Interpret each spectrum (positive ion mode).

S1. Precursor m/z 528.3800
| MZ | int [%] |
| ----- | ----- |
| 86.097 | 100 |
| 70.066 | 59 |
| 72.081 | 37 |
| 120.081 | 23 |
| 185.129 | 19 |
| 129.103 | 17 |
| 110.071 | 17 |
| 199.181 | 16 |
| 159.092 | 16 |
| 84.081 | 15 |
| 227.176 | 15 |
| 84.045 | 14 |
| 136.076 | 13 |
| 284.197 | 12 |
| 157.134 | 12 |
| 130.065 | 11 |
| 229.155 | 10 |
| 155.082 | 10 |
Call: Small ions: 120.081 C8H10N+, 110.071 C5H8N3+, 86.097 C5H12N+, 72.081 C4H10N+, 70.066 C4H8N+. Commonly read as 120.081 (phenylalanine immonium), 110.071 (histidine immonium), 86.097 (leucine or isoleucine immonium), though other structures fit. Candidate ion formulas, none certain: C31H50N3O4+ 0.46. Retention 3.6 min.

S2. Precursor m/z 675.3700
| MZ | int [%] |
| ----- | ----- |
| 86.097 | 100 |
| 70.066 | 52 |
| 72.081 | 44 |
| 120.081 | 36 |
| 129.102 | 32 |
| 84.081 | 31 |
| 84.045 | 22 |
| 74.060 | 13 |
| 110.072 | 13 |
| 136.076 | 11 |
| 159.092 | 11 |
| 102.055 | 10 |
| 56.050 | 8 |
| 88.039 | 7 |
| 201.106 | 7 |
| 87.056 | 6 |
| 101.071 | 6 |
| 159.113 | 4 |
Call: Small ions: 120.081 C8H10N+, 86.097 C5H12N+, 84.081 C5H10N+, 72.081 C4H10N+, 70.066 C4H8N+. Commonly read as 120.081 (phenylalanine immonium), 86.097 (leucine or isoleucine immonium), 84.081 (lysine or pipecolate immonium), though other structures fit. Retention 4.1 min.

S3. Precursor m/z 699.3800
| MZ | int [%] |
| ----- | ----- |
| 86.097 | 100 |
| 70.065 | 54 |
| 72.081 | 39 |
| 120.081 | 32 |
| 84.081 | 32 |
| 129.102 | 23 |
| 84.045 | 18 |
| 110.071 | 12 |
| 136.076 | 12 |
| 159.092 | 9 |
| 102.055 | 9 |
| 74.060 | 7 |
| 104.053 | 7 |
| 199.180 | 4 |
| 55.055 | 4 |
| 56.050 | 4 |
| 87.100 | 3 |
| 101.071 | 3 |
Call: Small ions: 120.081 C8H10N+, 86.097 C5H12N+, 84.081 C5H10N+, 72.081 C4H10N+, 70.065 C4H8N+. Commonly read as 120.081 (phenylalanine immonium), 86.097 (leucine or isoleucine immonium), 84.081 (lysine or pipecolate immonium), though other structures fit. Retention 4.0 min.

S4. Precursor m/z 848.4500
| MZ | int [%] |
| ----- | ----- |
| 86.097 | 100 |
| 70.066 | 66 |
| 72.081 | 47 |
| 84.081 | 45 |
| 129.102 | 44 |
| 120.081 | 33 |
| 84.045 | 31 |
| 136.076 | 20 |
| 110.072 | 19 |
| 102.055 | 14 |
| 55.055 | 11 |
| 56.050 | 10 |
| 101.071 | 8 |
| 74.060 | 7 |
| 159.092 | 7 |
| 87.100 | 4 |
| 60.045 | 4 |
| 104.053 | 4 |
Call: Small ions: 120.081 C8H10N+, 86.097 C5H12N+, 84.081 C5H10N+, 72.081 C4H10N+, 70.066 C4H8N+. Commonly read as 120.081 (phenylalanine immonium), 86.097 (leucine or isoleucine immonium), 84.081 (lysine or pipecolate immonium), though other structures fit. Retention 4.4 min.

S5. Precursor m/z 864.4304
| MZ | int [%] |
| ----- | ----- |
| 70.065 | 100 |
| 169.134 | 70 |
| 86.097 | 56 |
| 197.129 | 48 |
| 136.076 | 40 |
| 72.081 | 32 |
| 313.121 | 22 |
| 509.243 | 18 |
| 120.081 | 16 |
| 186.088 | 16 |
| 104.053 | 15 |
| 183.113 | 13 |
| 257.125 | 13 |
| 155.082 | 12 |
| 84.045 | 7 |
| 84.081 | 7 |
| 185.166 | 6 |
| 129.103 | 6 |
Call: Small ions: 169.134 C9H17N2O+, 136.076 C8H10NO+, 86.097 C5H12N+, 72.081 C4H10N+, 70.065 C4H8N+. Commonly read as 136.076 (tyrosine immonium), 86.097 (leucine or isoleucine immonium), 70.065 (proline immonium), though other structures fit. Retention 2.9 min.

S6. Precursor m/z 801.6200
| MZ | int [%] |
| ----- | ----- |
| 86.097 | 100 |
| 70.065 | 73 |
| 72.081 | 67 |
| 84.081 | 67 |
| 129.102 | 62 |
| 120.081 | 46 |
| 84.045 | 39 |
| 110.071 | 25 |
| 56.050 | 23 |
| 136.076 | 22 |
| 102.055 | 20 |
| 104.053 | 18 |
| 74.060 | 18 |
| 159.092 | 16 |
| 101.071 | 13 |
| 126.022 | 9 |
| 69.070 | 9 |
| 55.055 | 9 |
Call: Small ions: 120.081 C8H10N+, 86.097 C5H12N+, 84.081 C5H10N+, 72.081 C4H10N+, 70.065 C4H8N+. Commonly read as 120.081 (phenylalanine immonium), 86.097 (leucine or isoleucine immonium), 84.081 (lysine or pipecolate immonium), though other structures fit. Retention 3.9 min.

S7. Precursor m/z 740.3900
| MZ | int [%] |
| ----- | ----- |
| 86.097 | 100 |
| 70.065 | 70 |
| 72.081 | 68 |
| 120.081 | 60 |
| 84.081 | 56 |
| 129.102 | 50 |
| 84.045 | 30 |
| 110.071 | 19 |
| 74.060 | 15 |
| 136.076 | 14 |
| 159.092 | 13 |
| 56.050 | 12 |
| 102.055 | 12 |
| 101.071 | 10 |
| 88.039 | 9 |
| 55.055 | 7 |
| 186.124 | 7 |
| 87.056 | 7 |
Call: Small ions: 120.081 C8H10N+, 86.097 C5H12N+, 84.081 C5H10N+, 72.081 C4H10N+, 70.065 C4H8N+. Commonly read as 120.081 (phenylalanine immonium), 86.097 (leucine or isoleucine immonium), 84.081 (lysine or pipecolate immonium), though other structures fit. Retention 3.9 min.

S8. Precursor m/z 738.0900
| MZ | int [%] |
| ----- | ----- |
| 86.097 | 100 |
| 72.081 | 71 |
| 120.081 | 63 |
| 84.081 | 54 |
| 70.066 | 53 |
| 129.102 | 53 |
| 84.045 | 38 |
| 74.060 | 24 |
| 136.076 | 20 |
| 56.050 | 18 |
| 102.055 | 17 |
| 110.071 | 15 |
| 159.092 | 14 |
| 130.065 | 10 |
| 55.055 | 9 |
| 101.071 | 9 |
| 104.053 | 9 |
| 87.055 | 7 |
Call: Small ions: 120.081 C8H10N+, 86.097 C5H12N+, 84.081 C5H10N+, 72.081 C4H10N+, 70.066 C4H8N+. Commonly read as 120.081 (phenylalanine immonium), 86.097 (leucine or isoleucine immonium), 84.081 (lysine or pipecolate immonium), though other structures fit. Retention 4.0 min.

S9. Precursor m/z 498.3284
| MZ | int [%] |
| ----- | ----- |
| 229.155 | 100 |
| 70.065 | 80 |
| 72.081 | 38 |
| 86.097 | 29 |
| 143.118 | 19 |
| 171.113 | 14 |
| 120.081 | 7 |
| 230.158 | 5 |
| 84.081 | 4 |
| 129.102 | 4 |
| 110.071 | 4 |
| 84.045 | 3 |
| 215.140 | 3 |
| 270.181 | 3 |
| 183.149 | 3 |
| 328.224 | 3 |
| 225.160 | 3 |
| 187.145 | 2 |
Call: Peaks explained: 229.155 C11H21N2O3+, 72.081 C4H10N+, 70.065 C4H8N+. Tentatively CCC(C)C(N)C(=O)NC(C(=O)N1CCCC1C(=O)NC(C(=O)NC(C)C(=O)O)C(C)C)C(C)C or a related isomer (C24H43N5O6, [M+H]+). Class: Polypeptides. (p = 0.51). Retention 3.2 min.

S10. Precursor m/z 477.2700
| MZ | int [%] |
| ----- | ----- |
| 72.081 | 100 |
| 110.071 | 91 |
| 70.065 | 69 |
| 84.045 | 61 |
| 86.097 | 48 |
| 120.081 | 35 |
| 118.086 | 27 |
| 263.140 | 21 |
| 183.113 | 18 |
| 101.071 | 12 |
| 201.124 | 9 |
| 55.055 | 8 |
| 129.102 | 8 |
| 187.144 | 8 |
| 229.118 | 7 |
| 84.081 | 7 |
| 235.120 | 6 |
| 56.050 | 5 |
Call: Small ions: 110.071 C5H8N3+, 86.097 C5H12N+, 84.045 C4H6NO+, 72.081 C4H10N+, 70.065 C4H8N+. Commonly read as 110.071 (histidine immonium), 86.097 (leucine or isoleucine immonium), 84.045 (glutamate or glutamine fragment), though other structures fit. Retention 2.9 min.

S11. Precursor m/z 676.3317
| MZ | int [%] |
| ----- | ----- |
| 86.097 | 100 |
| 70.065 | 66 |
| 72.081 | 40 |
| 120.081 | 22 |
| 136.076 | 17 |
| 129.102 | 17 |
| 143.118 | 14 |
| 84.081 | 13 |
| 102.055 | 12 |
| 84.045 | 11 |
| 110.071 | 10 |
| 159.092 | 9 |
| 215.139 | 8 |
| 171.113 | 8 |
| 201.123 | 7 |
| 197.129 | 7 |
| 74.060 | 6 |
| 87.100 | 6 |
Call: Small ions: 136.076 C8H10NO+, 120.081 C8H10N+, 86.097 C5H12N+, 72.081 C4H10N+, 70.065 C4H8N+. Commonly read as 136.076 (tyrosine immonium), 120.081 (phenylalanine immonium), 86.097 (leucine or isoleucine immonium), though other structures fit. Retention 3.3 min.

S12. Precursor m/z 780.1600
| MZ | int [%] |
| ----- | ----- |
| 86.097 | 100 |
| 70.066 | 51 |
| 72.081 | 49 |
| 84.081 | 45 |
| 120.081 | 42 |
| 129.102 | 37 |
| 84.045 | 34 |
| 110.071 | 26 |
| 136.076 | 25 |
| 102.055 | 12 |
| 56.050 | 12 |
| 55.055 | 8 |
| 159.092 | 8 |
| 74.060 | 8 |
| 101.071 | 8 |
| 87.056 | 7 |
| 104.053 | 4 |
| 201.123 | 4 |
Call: Small ions: 120.081 C8H10N+, 86.097 C5H12N+, 84.081 C5H10N+, 72.081 C4H10N+, 70.066 C4H8N+. Commonly read as 120.081 (phenylalanine immonium), 86.097 (leucine or isoleucine immonium), 84.081 (lysine or pipecolate immonium), though other structures fit. Retention 4.4 min.

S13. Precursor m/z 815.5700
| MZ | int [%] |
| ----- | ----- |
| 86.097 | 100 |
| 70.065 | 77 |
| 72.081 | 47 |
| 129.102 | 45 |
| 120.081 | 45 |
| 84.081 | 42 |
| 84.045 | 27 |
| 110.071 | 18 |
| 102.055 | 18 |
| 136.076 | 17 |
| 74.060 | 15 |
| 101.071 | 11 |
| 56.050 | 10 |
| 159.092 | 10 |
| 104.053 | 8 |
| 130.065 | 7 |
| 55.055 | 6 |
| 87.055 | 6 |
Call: Small ions: 120.081 C8H10N+, 86.097 C5H12N+, 84.081 C5H10N+, 72.081 C4H10N+, 70.065 C4H8N+. Commonly read as 120.081 (phenylalanine immonium), 86.097 (leucine or isoleucine immonium), 84.081 (lysine or pipecolate immonium), though other structures fit. Retention 4.1 min.

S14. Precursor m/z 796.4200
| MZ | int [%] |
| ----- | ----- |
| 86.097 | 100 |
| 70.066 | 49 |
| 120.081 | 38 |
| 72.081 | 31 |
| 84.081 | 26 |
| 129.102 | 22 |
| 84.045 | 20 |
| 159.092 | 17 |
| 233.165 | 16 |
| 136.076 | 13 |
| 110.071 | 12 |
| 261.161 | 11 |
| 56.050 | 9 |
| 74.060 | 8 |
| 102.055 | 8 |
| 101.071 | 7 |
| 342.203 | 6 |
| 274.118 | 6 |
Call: Small ions: 120.081 C8H10N+, 86.097 C5H12N+, 84.081 C5H10N+, 72.081 C4H10N+, 70.066 C4H8N+. Commonly read as 120.081 (phenylalanine immonium), 86.097 (leucine or isoleucine immonium), 84.081 (lysine or pipecolate immonium), though other structures fit. Retention 4.0 min.

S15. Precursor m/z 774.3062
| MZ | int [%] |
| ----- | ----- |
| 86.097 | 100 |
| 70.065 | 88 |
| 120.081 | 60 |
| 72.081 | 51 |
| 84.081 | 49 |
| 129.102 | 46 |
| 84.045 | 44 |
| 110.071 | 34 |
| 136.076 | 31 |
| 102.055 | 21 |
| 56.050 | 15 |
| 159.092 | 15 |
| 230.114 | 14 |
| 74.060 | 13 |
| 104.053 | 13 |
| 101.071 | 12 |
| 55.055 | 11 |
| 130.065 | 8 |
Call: Ion C36H45N7NaO11+, likely [M+Na]+ of C36H45N7O11; structure open. Another ion of the same compound would help confirm this. (p = 0.73). Retention 4.1 min.

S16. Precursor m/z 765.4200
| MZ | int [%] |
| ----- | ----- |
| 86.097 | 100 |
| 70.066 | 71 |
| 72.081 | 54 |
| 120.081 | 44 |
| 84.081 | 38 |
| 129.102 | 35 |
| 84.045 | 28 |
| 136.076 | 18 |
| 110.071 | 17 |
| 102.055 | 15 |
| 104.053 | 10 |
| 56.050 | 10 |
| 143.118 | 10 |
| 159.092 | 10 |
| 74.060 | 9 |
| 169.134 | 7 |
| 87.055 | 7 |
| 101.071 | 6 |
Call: Small ions: 120.081 C8H10N+, 86.097 C5H12N+, 84.081 C5H10N+, 72.081 C4H10N+, 70.066 C4H8N+. Commonly read as 120.081 (phenylalanine immonium), 86.097 (leucine or isoleucine immonium), 84.081 (lysine or pipecolate immonium), though other structures fit. Retention 4.0 min.

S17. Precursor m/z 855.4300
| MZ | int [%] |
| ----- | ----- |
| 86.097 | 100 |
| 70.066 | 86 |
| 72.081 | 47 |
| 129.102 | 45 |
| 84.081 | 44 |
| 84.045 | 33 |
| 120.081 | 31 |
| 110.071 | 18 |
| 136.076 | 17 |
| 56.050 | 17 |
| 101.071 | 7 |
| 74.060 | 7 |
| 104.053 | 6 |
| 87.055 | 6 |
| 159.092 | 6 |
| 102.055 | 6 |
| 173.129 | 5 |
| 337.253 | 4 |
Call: Small ions: 86.097 C5H12N+, 84.081 C5H10N+, 84.045 C4H6NO+, 72.081 C4H10N+, 70.066 C4H8N+. Commonly read as 86.097 (leucine or isoleucine immonium), 84.081 (lysine or pipecolate immonium), 84.045 (glutamate or glutamine fragment), though other structures fit. Retention 4.1 min.

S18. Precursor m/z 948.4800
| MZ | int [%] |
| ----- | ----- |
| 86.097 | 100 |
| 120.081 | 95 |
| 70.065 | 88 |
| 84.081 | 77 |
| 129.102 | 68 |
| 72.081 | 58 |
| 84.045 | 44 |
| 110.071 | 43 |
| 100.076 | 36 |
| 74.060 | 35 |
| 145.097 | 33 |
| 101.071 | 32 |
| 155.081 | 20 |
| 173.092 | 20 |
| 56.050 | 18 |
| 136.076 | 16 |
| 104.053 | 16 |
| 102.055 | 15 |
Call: Small ions: 120.081 C8H10N+, 86.097 C5H12N+, 84.081 C5H10N+, 72.081 C4H10N+, 70.065 C4H8N+. Commonly read as 120.081 (phenylalanine immonium), 86.097 (leucine or isoleucine immonium), 84.081 (lysine or pipecolate immonium), though other structures fit. Retention 4.1 min.

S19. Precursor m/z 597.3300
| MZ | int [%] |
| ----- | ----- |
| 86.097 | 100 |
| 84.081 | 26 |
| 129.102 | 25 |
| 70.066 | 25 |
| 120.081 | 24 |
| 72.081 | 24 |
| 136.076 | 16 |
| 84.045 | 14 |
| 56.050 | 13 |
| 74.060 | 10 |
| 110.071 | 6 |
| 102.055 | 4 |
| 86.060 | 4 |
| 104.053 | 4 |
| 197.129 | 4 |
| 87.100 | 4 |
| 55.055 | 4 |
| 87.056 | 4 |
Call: Small ions: 120.081 C8H10N+, 86.097 C5H12N+, 84.081 C5H10N+, 72.081 C4H10N+, 70.066 C4H8N+. Commonly read as 120.081 (phenylalanine immonium), 86.097 (leucine or isoleucine immonium), 84.081 (lysine or pipecolate immonium), though other structures fit. Retention 4.5 min.

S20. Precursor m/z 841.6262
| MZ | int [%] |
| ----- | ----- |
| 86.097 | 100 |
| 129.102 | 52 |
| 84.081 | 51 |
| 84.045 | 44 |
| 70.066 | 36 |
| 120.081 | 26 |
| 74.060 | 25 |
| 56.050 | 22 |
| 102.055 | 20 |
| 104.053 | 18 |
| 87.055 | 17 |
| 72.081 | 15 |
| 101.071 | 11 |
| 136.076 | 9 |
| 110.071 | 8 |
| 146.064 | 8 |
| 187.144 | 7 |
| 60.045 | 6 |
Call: Small ions: 120.081 C8H10N+, 86.097 C5H12N+, 84.081 C5H10N+, 84.045 C4H6NO+, 70.066 C4H8N+. Commonly read as 120.081 (phenylalanine immonium), 86.097 (leucine or isoleucine immonium), 84.081 (lysine or pipecolate immonium), though other structures fit. Retention 4.1 min.

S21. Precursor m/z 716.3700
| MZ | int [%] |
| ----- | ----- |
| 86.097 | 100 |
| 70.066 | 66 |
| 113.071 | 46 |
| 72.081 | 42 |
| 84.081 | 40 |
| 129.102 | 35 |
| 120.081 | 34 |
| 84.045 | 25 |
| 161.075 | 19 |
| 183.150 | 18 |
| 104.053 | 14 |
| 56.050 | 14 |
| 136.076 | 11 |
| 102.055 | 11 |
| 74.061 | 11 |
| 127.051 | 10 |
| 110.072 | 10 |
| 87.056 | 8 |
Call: Small ions: 113.071 C5H9N2O+, 86.097 C5H12N+, 84.081 C5H10N+, 72.081 C4H10N+, 70.066 C4H8N+. Commonly read as 86.097 (leucine or isoleucine immonium), 84.081 (lysine or pipecolate immonium), 70.066 (proline immonium), though other structures fit. Retention 4.3 min.

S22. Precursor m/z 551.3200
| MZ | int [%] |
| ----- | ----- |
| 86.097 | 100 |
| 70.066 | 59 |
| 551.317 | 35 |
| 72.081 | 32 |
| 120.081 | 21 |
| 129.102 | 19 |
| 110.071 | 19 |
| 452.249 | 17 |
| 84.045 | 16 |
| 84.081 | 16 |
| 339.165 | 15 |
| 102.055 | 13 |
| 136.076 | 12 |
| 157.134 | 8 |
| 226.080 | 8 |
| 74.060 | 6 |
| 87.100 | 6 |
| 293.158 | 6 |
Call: Small ions: 120.081 C8H10N+, 110.071 C5H8N3+, 86.097 C5H12N+, 72.081 C4H10N+, 70.066 C4H8N+. Commonly read as 120.081 (phenylalanine immonium), 110.071 (histidine immonium), 86.097 (leucine or isoleucine immonium), though other structures fit. Candidate ion formulas, none certain: C26H43N6O7+ 0.08. Retention 2.9 min.

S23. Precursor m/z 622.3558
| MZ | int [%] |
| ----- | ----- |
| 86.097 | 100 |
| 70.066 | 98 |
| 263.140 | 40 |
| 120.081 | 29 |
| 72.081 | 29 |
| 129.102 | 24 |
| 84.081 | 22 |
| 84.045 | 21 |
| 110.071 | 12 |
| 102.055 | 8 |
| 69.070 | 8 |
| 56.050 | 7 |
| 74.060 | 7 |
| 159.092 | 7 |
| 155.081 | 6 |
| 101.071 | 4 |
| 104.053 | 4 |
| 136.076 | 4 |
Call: Small ions: 120.081 C8H10N+, 86.097 C5H12N+, 84.081 C5H10N+, 72.081 C4H10N+, 70.066 C4H8N+. Commonly read as 120.081 (phenylalanine immonium), 86.097 (leucine or isoleucine immonium), 84.081 (lysine or pipecolate immonium), though other structures fit. Candidate ion formulas, none certain: C28H52N3O12+ 0.23. Retention 4.1 min.

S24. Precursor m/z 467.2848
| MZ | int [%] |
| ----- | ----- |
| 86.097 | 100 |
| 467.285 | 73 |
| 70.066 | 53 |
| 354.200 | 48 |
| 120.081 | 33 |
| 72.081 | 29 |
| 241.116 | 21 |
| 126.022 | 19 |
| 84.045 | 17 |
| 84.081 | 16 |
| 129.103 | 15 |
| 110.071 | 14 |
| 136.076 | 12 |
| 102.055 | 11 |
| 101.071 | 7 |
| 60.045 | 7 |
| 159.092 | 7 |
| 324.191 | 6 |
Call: Fragments: 354.200 C15H29N3NaO5+, 241.116 C9H18N2NaO4+, 120.081 C8H10N+, 86.097 C5H12N+, 72.081 C4H10N+, 70.066 C4H8N+. Tentative composition C21H40N4NaO6+. (p = 0.69). Retention 3.3 min.

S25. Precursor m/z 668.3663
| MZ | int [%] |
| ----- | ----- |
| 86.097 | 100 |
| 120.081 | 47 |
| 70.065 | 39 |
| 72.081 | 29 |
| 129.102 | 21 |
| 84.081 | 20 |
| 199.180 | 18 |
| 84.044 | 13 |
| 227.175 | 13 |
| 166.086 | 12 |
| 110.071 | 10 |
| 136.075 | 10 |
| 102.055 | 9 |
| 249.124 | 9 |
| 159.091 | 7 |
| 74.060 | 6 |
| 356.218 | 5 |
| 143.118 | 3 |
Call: Small ions: 120.081 C8H10N+, 86.097 C5H12N+, 84.081 C5H10N+, 72.081 C4H10N+, 70.065 C4H8N+. Commonly read as 120.081 (phenylalanine immonium), 86.097 (leucine or isoleucine immonium), 84.081 (lysine or pipecolate immonium), though other structures fit. Retention 3.9 min.

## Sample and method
Organism or sample type: Mus musculus
Instrument: Q Exactive
Study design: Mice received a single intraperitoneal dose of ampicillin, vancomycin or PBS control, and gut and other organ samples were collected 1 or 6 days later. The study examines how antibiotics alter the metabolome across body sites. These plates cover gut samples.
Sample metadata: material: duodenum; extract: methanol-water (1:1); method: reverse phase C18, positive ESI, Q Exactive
Project: ABX 3D Mouse Plates 1-16
